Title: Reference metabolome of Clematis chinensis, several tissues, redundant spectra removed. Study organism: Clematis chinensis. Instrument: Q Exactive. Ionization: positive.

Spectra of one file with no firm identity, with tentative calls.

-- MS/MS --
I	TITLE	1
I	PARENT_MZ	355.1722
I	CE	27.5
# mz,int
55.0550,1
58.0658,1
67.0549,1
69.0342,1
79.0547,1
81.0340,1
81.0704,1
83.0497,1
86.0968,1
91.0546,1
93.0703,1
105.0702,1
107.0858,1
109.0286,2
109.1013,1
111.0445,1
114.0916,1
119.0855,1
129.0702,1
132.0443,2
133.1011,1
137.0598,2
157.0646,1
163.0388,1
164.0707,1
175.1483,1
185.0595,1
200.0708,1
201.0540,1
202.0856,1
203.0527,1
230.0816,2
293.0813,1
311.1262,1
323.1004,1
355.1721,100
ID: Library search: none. No confident formula. By mass alone: 133.1011 C10H13+, 129.0702 C10H9+, 119.0855 C9H11+, 114.0916 C6H12NO+, 111.0445 C6H7O2+, 109.1013 C8H13+, 109.0286 C6H5O2+, 107.0858 C8H11+, 105.0702 C8H9+, 93.0703 C7H9+, 91.0546 C7H7+, 86.0968 C5H12N+, 83.0497 C5H7O+, 81.0704 C6H9+, 81.0340 C5H5O+, 79.0547 C6H7+, 69.0342 C4H5O+, 67.0549 C5H7+, 58.0658 C3H8N+, 55.0550 C4H7+. Often a marker: 91.0546 (benzyl or tropylium), 86.0968 (leucine or isoleucine immonium); isomers are possible.

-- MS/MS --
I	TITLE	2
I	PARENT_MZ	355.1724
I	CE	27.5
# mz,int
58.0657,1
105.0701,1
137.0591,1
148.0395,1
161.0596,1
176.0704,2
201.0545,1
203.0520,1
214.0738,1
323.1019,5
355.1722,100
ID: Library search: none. No confident formula. By mass alone: 105.0701 C8H9+, 58.0657 C3H8N+.

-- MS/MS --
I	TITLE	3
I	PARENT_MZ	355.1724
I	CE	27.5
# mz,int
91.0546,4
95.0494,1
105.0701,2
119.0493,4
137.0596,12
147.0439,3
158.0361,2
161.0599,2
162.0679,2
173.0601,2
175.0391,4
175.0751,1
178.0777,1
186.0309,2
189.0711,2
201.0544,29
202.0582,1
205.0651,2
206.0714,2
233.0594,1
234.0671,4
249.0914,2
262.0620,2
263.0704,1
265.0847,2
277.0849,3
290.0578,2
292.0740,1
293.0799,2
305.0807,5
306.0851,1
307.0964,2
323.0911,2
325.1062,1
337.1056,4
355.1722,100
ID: Likely calcium adduct ion: CaC16H31N2O2S+. Confidence 0.64.

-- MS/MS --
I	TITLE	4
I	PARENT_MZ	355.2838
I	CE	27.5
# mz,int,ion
55.0551,52,C4H7+
57.0342,12,C3H5O+
57.0706,14,C4H9+
58.0658,17,
67.0549,88,C5H7+
69.0706,40,C5H9+
71.0861,9,C5H11+
79.0548,28,C6H7+
81.0705,100,C6H9+
83.0861,41,C6H11+
85.1015,10,C6H13+
91.0545,26,C7H7+
93.0703,39,C7H9+
95.0859,94,C7H11+
97.1014,19,C7H13+
105.0700,18,C8H9+
107.0856,25,C8H11+
109.1014,47,C8H13+
119.0856,13,C9H11+
121.1011,29,C9H13+
123.1167,14,C9H15+
133.1011,26,C10H13+
135.1167,24,C10H15+
147.1173,9,C11H15+
149.1322,16,C11H17+
161.1328,17,C12H17+ (C9H22O4 lost)
175.1492,13,C13H19+ (C8H20O4 lost)
245.2252,41,
263.2361,50,C18H31O+ (C3H8O3 lost)
337.2722,25,
355.2834,55,precursor
ID: C21H39O4+; most likely C21H38O4 as [M+H]+. No structure assigned. Confidence 0.94.

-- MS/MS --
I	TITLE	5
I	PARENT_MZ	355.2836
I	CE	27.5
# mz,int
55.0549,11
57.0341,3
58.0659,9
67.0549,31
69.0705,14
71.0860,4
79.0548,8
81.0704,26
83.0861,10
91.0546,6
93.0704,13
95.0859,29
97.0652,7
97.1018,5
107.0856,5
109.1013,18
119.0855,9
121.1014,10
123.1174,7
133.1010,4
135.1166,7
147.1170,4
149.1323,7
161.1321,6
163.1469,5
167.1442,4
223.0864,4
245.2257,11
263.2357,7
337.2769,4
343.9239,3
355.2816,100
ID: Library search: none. No confident formula. By mass alone: 149.1323 C11H17+, 147.1170 C11H15+, 135.1166 C10H15+, 133.1010 C10H13+, 123.1174 C9H15+, 121.1014 C9H13+, 119.0855 C9H11+, 109.1013 C8H13+, 107.0856 C8H11+, 97.1018 C7H13+, 97.0652 C6H9O+, 95.0859 C7H11+, 93.0704 C7H9+, 91.0546 C7H7+, 83.0861 C6H11+, 81.0704 C6H9+, 79.0548 C6H7+, 71.0860 C5H11+, 69.0705 C5H9+, 67.0549 C5H7+, 58.0659 C3H8N+, 57.0341 C3H5O+, 55.0549 C4H7+. Often a marker: 91.0546 (benzyl or tropylium); isomers are possible.

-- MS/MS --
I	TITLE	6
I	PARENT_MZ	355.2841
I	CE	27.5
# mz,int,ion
55.0551,44,C4H7+
57.0343,14,C3H5O+
57.0706,12,C4H9+
67.0550,74,C5H7+
69.0706,47,C5H9+
71.0862,5,C5H11+
79.0551,25,C6H7+
81.0705,100,C6H9+
83.0863,29,C6H11+
91.0547,24,C7H7+
93.0704,25,C7H9+
95.0860,79,C7H11+
97.0652,9,C6H9O+
97.1014,20,C7H13+
105.0703,14,C8H9+
107.0858,18,C8H11+
109.1015,41,C8H13+
111.1169,8,C8H15+
119.0857,18,C9H11+
121.1014,22,C9H13+
123.1170,29,C9H15+
133.1011,17,C10H13+
135.1169,17,C10H15+
137.1325,8,C10H17+
147.1170,10,C11H15+
149.1324,14,C11H17+
161.1325,15,C12H17+ (C9H22O4 lost)
163.1478,12,C12H19+ (C9H20O4 lost)
165.1640,7,C12H21+ (C9H18O4 lost)
175.1480,12,C13H19+ (C8H20O4 lost)
179.1790,6,C13H23+ (C8H16O4 lost)
245.2265,34,C18H29+ (C3H10O4 lost)
246.2287,6,
263.2370,50,C18H31O+ (C3H8O3 lost)
337.2736,30,C21H37O3+ (H2O lost)
355.2838,11,precursor
ID: C21H39O4+; most likely C21H38O4 as [M+H]+. No structure assigned. Confidence 0.97.

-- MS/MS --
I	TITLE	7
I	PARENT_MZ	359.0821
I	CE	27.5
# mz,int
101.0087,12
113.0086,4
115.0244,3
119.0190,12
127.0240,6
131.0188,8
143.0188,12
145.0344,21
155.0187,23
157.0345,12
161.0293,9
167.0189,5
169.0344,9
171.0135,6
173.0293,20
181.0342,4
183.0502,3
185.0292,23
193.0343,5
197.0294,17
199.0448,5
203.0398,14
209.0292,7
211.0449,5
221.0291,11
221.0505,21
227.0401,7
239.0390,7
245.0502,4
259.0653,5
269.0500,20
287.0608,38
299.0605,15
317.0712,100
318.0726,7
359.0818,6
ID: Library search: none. No confident formula. Mass differences fit C2H2O to 317.0712, C2H4O2 to 299.0605, C6H10O5 to 197.0294.

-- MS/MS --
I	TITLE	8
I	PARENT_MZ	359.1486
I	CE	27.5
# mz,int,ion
55.0186,4,C3H3O+
79.0547,6,C6H7+
91.0547,22,C7H7+
93.0702,4,C7H9+
95.0495,6,C6H7O+
103.0548,9,C8H7+
105.0702,9,C8H9+
107.0495,6,C7H7O+
109.0650,6,C7H9O+
115.0543,4,C9H7+
119.0493,28,C8H7O+
121.0650,7,C8H9O+
122.0363,8,
131.0491,9,C9H7O+
133.0649,8,C9H9O+
137.0596,100,C8H9O2+
147.0440,15,C9H7O2+
147.0805,5,C10H11O+
149.0597,11,C9H9O2+
151.0386,5,C8H7O3+
151.0751,12,C9H11O2+
159.0801,4,
161.0596,25,C10H9O2+ (C10H14O4 lost)
162.0674,7,
163.0750,4,C10H11O2+ (C10H12O4 lost)
175.0753,21,C11H11O2+ (C9H12O4 lost)
179.0701,9,C10H11O3+ (C10H12O3 lost)
187.0751,17,C12H11O2+ (C8H12O4 lost)
193.0859,8,C11H13O3+ (C9H10O3 lost)
205.0856,13,C12H13O3+ (C8H10O3 lost)
219.0804,6,
231.0804,5,C17H11O+ (C3H12O5 lost)
251.1066,5,C17H15O2+ (C3H8O4 lost)
279.1016,5,C18H15O3+ (C2H8O3 lost)
309.1115,6,C19H17O4+ (CH6O2 lost)
327.1221,4,C19H19O5+ (CH4O lost)
ID: Tentatively COc1cc(C(O)C(CO)Oc2ccc(C=CCO)cc2OC)ccc1O (C20H24O7, [M+H-H2O]+). Confidence 0.58.
Structure candidates for C20H24O7 [M+H-H2O]+, most likely first: COc1cc(C(O)C(CO)Oc2ccc(C=CCO)cc2OC)ccc1O (58%); not listed (42%)

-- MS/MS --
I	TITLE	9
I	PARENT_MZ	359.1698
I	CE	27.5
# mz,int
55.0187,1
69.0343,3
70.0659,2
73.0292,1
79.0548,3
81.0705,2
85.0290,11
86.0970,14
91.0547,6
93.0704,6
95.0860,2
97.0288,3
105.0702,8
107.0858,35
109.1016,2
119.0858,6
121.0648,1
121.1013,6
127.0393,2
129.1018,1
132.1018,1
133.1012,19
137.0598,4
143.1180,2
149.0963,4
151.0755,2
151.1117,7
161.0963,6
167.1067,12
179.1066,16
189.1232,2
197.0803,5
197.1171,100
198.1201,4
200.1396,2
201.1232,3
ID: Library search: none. No confident formula. Mass differences fit C6H10O5 to 197.1171, C6H12O6 to 179.1066. By mass alone: 133.1012 C10H13+, 121.1013 C9H13+, 119.0858 C9H11+, 107.0858 C8H11+, 105.0702 C8H9+, 93.0704 C7H9+, 91.0547 C7H7+, 86.0970 C5H12N+, 85.0290 C4H5O2+.

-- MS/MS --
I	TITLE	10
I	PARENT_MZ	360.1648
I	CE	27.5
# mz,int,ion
58.0660,1,
69.0344,1,
70.0658,8,
81.0343,1,
85.0290,7,C4H5O2+
91.0548,1,
95.0497,1,
97.0289,1,
103.0546,4,C8H7+
105.0702,2,
117.0704,2,
119.0493,1,
120.0809,2,
123.0442,100,C7H7O2+
124.0475,2,
127.0390,2,
131.0492,14,C9H7O+
135.0804,2,
137.0599,2,
145.0499,1,
145.0647,3,
147.0444,1,
163.0753,32,C10H11O2+ (C6H15NO6 lost)
164.0794,2,
165.0543,1,
173.0604,2,
174.1116,1,
181.0853,6,C10H13O3+ (C6H13NO5 lost)
191.0702,9,C11H11O3+ (C5H15NO5 lost)
197.1169,1,
198.1207,2,
208.0970,17,C11H14NO3+ (C5H12O5 lost)
213.1241,2,
233.8621,1,
255.0651,2,
315.0850,5,
ID: C16H26NO8+; most likely C16H22O8 as [M+NH4]+. No structure assigned. Confidence 0.85.

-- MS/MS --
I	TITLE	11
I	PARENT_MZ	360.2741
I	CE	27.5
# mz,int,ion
53.0395,6,C4H5+
55.0187,10,C3H3O+
55.0550,72,C4H7+
67.0549,46,C5H7+
69.0342,10,C4H5O+
69.0705,18,C5H9+
69.9691,12,
71.0861,6,C5H11+
79.0549,39,C6H7+
80.9487,6,
81.0341,16,C5H5O+
81.0704,41,C6H9+
83.0499,9,C5H7O+
83.0861,48,C6H11+
91.0547,15,C7H7+
93.0702,27,C7H9+
95.0494,9,C6H7O+
95.0860,14,C7H11+
97.1015,80,C7H13+
105.0703,15,C8H9+
107.0857,46,C8H11+
109.1013,7,C8H13+
111.0807,8,C7H11O+
119.0856,8,C9H11+
121.1013,8,C9H13+
125.0961,98,C8H13O+
126.0990,7,
133.1015,6,C10H13+
135.0806,23,C9H11O+
147.1172,8,C11H15+
151.1113,7,C10H15O+
153.0910,15,C9H13O2+
171.1018,7,C9H15O3+ (C10H23NO2 lost)
203.1274,100,C10H19O4+ (C9H19NO lost)
205.0496,10,
277.2158,37,C18H29O2+ (CH9NO3 lost)
ID: C19H38NO5+; most likely C19H34O5 as [M+NH4]+. No structure assigned. Confidence 0.87.
Structure candidates for C19H34O5 [M+NH4]+, most likely first: 10-nonanoyloxy-10-oxodecanoic acid, CCCCCCCCC(=O)OC(=O)CCCCCCCCC(=O)O (8%); 9-decanoyloxy-9-oxononanoic acid, CCCCCCCCCC(=O)OC(=O)CCCCCCCC(=O)O (4%); not listed (88%)

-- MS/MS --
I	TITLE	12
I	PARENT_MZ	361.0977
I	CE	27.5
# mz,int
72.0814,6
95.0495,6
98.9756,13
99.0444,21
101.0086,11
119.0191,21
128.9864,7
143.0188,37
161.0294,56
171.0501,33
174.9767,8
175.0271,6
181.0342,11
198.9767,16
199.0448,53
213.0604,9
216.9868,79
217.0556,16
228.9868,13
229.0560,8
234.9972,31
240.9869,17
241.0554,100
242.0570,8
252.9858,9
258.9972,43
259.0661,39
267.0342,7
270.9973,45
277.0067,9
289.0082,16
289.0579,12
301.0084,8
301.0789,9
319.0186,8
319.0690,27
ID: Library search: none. No confident formula. Mass differences fit C6H10O5 to 199.0448, C6H12O6 to 181.0342. By mass alone: 99.0444 C5H7O2+, 95.0495 C6H7O+, 72.0814 C4H10N+.

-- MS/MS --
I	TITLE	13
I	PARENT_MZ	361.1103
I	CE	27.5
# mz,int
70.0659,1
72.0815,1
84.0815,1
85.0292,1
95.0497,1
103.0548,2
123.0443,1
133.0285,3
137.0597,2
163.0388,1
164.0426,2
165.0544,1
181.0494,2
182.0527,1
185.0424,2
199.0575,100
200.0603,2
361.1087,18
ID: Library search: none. No confident formula. Mass differences fit C6H10O5 to 199.0575.

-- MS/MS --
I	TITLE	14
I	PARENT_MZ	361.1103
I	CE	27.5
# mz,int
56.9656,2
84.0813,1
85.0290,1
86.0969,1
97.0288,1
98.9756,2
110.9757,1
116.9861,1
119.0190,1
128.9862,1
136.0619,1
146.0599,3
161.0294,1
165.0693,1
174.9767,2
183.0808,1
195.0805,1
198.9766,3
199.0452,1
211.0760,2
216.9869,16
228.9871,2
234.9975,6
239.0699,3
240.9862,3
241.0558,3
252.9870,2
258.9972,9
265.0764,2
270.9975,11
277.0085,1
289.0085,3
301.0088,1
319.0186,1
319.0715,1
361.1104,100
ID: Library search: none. No confident formula. By mass alone: 136.0619 C5H6N5+, 97.0288 C5H5O2+, 86.0969 C5H12N+, 85.0290 C4H5O2+, 84.0813 C5H10N+.

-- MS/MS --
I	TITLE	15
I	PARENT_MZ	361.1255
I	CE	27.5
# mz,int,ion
70.0656,2,
85.0290,4,
109.8529,1,
116.1169,1,
123.0441,3,
131.1742,1,
137.0596,2,
139.0374,1,
163.0390,4,
164.0422,4,
181.0492,2,
185.0423,4,C6H10NaO5+ (C11H12O2 lost)
191.0705,2,
199.0574,100,C7H12NaO5+ (C10H10O2 lost)
199.0938,10,C8H16NaO4+ (C9H6O3 lost)
235.8160,1,
343.1356,2,
ID: Tentative composition C17H22NaO7+. Confidence 0.54.

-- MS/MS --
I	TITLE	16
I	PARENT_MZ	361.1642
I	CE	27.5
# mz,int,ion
55.0186,14,C3H3O+
55.0550,22,C4H7+
67.0549,32,C5H7+
69.0341,22,C4H5O+
69.0706,37,C5H9+
81.0704,26,C6H9+
83.0860,20,C6H11+
85.0290,39,C4H5O2+
91.0547,33,C7H7+
93.0703,16,C7H9+
95.0859,20,C7H11+
97.0288,15,C5H5O2+
103.0546,14,C8H7+
107.0495,18,C7H7O+
107.0858,16,C8H11+
109.1014,28,C8H13+
119.0494,16,C8H7O+
125.0957,15,C8H13O+
137.0598,100,C8H9O2+
151.0751,49,C9H11O2+
161.0593,79,C10H9O2+
161.0963,20,C11H13O+
163.0755,29,C10H11O2+ (C10H14O4 lost)
163.1477,17,C12H19+ (C8H6O6 lost)
167.0707,16,C9H11O3+ (C11H14O3 lost)
173.1170,26,C9H17O3+ (C11H8O3 lost)
175.0751,16,C11H11O2+ (C9H14O4 lost)
181.0860,21,C10H13O3+ (C10H12O3 lost)
181.1588,17,C12H21O+ (C8H4O5 lost)
189.0906,52,C12H13O2+ (C8H12O4 lost)
195.0796,13,
199.1683,52,
207.1013,35,C12H15O3+ (C8H10O3 lost)
227.1063,18,C15H15O2+ (C5H10O4 lost)
287.1268,26,C17H19O4+ (C3H6O2 lost)
331.1520,18,
ID: C20H25O6+; most likely C20H24O6 as [M+H]+. No structure assigned. Confidence 1.00.
Structure candidates for C20H24O6 [M+H]+, most likely first: Dihydrodehydrodiconiferyl alcohol, COc1cc(C2Oc3c(OC)cc(CCCO)cc3C2CO)ccc1O (17%); COc1cc(C2Oc3c(OC)cc(C(O)C(C)O)cc3C2C)ccc1O (8%); not listed (75%)
